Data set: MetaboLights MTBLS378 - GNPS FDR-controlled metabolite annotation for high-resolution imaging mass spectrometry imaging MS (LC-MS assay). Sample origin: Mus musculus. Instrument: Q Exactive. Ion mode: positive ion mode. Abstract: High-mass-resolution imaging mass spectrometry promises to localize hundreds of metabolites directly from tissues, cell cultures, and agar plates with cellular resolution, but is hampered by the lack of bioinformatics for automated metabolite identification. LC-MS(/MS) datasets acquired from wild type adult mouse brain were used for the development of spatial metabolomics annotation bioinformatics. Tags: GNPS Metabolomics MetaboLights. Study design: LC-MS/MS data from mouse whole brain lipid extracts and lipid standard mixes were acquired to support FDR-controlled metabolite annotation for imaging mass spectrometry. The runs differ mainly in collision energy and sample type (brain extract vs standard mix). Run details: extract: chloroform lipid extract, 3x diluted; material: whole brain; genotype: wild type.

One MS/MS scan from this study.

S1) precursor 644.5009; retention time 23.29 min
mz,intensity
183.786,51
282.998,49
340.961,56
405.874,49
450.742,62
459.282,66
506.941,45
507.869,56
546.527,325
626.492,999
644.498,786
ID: Probably CerP 36:2;O2, C36H70NO6P, as [M+H]+. A better scan would help confirm this.
Fragment ions: 644.498: C36H71NO6P+ precursor; 626.492: C36H69NO5P+; 546.527: C36H68NO2+
